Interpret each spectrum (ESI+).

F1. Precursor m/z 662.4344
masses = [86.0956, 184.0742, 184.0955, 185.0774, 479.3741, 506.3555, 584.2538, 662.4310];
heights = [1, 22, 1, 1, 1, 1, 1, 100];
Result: Formula candidates: C32H66NNaO9P+ (91% of fragment height). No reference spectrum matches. Elutes at 161 s.

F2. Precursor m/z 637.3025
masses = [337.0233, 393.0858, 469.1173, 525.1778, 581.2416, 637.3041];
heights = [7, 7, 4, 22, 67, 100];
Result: Best ion formula, uncertain: C33H51O8P2+. This ion alone may not settle the call. Confidence 0.76. Elutes at 165 s.
Peak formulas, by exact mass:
  m/z 393.0858 C15H23O8P2+
  m/z 469.1173 C21H27O8P2+ (loss of C12H24)
  m/z 525.1778 C25H35O8P2+ (loss of C8H16)
  m/z 581.2416 C29H43O8P2+ (loss of C4H8)
  m/z 637.3041 C33H51O8P2+ precursor

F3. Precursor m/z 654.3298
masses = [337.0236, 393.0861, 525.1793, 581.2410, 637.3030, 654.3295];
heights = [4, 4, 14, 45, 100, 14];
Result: Tentatively CC(C)(C)c1ccc(OP2(=O)OCC3(CO2)COP(=O)(Oc2ccc(C(C)(C)C)cc2C(C)(C)C)OC3)c(C(C)(C)C)c1 (C33H50O8P2, [M+NH4]+). Confidence 0.63. Elutes at 166 s.
Peak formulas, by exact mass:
  m/z 393.0861 C15H23O8P2+
  m/z 525.1793 C25H35O8P2+ (loss of C8H19N)
  m/z 581.2410 C29H43O8P2+ (loss of C4H11N)
  m/z 637.3030 C33H51O8P2+ (loss of NH3)
  m/z 654.3295 C33H54NO8P2+ precursor
Structure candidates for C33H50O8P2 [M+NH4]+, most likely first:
  CC(C)(C)c1ccc(OP2(=O)OCC3(CO2)COP(=O)(Oc2ccc(C(C)(C)C)cc2C(C)(C)C)OC3)c(C(C)(C)C)c1: 63%
  something else: 37%

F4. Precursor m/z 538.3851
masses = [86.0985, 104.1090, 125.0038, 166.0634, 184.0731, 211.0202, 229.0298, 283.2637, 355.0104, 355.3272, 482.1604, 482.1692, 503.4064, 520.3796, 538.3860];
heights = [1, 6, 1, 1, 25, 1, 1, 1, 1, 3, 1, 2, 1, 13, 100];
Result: C27H57NO7P+; most likely C27H56NO7P as [M+H]+. No structure assigned. Likely class: Glycerophospholipids. This scan alone may not settle the call. Confidence 0.79. Elutes at 173 s.
Peak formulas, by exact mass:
  m/z 184.0731 C5H15NO4P+
  m/z 283.2637 C18H35O2+
  m/z 538.3860 C27H57NO7P+ precursor

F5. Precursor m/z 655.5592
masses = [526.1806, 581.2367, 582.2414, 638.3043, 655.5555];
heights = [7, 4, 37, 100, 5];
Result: Best ion formula, uncertain: C38H75N2O6+. This ion alone may not settle the call. Some main peaks are unassigned, so the spectrum may be mixed. Elutes at 174 s.

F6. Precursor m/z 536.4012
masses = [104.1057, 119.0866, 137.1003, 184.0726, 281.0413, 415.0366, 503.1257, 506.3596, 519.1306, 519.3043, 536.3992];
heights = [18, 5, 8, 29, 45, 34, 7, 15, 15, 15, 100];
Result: By mass alone: 119.0866 C9H11+, 104.1057 C5H14NO+. Often a marker: 104.1057 (choline); isomers are possible. No formula scored well. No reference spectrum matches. Elutes at 179 s.

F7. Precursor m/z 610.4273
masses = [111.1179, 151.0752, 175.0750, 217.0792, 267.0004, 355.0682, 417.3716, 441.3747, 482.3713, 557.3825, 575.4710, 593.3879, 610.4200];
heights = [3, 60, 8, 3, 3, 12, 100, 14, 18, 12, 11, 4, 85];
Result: Formula candidates: C34H60NO8+ (79% of fragment height). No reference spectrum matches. Elutes at 183 s.

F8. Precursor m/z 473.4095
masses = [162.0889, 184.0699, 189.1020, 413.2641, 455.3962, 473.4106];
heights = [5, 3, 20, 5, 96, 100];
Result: Best ion formula, uncertain: C30H53N2O2+. This scan alone may not settle the call. Confidence 0.78. Elutes at 186 s.
Peak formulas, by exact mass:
  m/z 189.1020 C11H13N2O+
  m/z 455.3962 C30H51N2O+ (loss of H2O)
  m/z 473.4106 C30H53N2O2+ precursor

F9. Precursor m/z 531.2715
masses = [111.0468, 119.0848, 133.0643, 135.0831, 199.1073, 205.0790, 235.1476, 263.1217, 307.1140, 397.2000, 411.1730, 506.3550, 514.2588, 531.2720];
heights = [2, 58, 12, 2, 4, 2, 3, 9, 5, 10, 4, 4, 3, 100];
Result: Best ion formula, uncertain: C33H39O6+. This ion alone may not settle the call. Confidence 0.88. Elutes at 186 s.
Peak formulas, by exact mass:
  m/z 119.0848 C9H11+
  m/z 133.0643 C9H9O+
  m/z 235.1476 C18H19+
  m/z 397.2000 C24H29O5+ (loss of C9H10O)
  m/z 531.2720 C33H39O6+ precursor

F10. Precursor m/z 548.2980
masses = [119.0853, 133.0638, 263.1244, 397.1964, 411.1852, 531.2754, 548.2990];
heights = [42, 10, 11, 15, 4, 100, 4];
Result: C33H42NO6+; most likely C33H38O6 as [M+NH4]+. No structure assigned. Confidence 0.90. Elutes at 186 s.
Peak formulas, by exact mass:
  m/z 119.0853 C9H11+
  m/z 133.0638 C9H9O+
  m/z 531.2754 C33H39O6+ (loss of NH3)
  m/z 548.2990 C33H42NO6+ precursor

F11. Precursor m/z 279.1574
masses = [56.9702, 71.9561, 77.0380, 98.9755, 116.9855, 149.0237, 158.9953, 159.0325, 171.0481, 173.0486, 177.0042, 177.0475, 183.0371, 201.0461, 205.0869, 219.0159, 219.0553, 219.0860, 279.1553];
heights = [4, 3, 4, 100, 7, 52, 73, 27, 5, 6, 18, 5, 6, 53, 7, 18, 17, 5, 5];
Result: Probably not a sample metabolite as such: calcium adduct ion, CaC10H27N2O4+. Confidence 0.73. Elutes at 188 s.

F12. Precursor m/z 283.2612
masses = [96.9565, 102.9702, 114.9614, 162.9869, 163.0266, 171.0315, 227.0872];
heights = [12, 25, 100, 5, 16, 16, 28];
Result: Best ion formula, uncertain: C18H35O2+. Some main peaks are unassigned, so the spectrum may be mixed. Elutes at 188 s.

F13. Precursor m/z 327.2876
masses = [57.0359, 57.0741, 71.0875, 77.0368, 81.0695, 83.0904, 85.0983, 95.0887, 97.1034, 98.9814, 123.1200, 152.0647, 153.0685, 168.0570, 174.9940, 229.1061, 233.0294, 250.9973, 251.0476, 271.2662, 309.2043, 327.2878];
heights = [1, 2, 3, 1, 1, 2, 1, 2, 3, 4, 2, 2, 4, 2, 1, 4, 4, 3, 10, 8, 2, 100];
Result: Best ion formula, uncertain: C20H39O3+. This scan alone may not settle the call. Elutes at 191 s.

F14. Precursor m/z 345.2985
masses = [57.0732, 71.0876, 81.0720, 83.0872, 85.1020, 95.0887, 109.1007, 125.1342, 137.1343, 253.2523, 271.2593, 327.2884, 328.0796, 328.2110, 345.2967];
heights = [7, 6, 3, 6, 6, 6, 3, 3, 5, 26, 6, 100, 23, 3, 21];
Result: A weak lead: MG 17:0, C20H40O4, [M+H]+. This scan alone may not settle the call. Confidence 0.58. Elutes at 191 s.
Peak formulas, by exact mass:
  m/z 85.1020 C6H13+
  m/z 253.2523 C17H33O+ (loss of C3H8O3)
  m/z 327.2884 C20H39O3+ (loss of H2O)
  m/z 345.2967 C20H41O4+ precursor

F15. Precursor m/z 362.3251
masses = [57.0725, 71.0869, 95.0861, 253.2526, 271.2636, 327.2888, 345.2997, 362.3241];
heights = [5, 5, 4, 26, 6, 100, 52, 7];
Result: Likely the lipid MG 17:0 (C20H40O4, [M+NH4]+). Confidence 0.83. Elutes at 191 s.
Peak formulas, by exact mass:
  m/z 95.0861 C7H11+
  m/z 253.2526 C17H33O+ (loss of C3H11NO3)
  m/z 271.2636 C17H35O2+ (loss of C3H9NO2)
  m/z 327.2888 C20H39O3+ (loss of H2O + NH3)
  m/z 345.2997 C20H41O4+ (loss of NH3)
  m/z 362.3241 C20H44NO4+ precursor

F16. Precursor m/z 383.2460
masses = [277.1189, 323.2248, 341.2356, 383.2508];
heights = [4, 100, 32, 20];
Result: Precursor loses C2H2O to 341.2356, C2H4O2 to 323.2248. No formula scored well. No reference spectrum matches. Elutes at 191 s.

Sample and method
Organism: Homo sapiens
Material: plasma
Clinical group: metabolic syndrome
Time: visit 1
Project: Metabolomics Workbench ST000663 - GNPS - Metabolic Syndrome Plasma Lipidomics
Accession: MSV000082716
